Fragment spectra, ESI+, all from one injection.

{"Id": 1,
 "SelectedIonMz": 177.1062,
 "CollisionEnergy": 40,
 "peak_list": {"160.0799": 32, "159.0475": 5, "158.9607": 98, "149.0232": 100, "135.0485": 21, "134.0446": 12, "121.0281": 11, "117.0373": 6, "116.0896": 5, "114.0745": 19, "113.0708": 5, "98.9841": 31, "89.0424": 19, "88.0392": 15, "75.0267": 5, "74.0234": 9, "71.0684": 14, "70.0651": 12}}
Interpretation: Ion formula C6H14N3O3+; adduct and structure open. The selected precursor is its M+1 isotope peak. The spectrum may be mixed. Eluted at 9.5 min.

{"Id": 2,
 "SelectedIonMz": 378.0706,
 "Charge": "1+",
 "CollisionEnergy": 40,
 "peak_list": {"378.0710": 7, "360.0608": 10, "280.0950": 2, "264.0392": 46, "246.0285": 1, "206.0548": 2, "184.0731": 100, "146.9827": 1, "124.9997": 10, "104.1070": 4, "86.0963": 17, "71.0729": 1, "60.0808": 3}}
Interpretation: Formula candidates: C15H18NNaO7P+ (score 0.65, explains 97%). The first would be C15H18NO7P as [M+Na]+. If C15H18NNaO7P+: assigned ions: 360.0608 C15H16NNaO6P+, 264.0392 C10H12NNaO4P+, 104.1070 C5H14NO+, 86.0963 C5H12N+. Eluted at 9.5 min.

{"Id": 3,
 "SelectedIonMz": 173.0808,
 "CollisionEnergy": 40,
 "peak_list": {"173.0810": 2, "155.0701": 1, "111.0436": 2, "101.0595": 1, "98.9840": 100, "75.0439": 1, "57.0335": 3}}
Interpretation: Ion formula probably C8H13O4+. Possibly formed in the source. Some main peaks are unassigned, so the spectrum may be mixed. The spectrum may be mixed. Eluted at 9.6 min.

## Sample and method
Mass spectrometer: Thermo Q Exactive HF-X Orbitrap
Sample: run type: pooled QC; method: data-dependent MS/MS, positive mode; chromatography: HILIC; SeQuant ZIC- pHILIC (150 x 2.1mm,5um); material: Brain
Project: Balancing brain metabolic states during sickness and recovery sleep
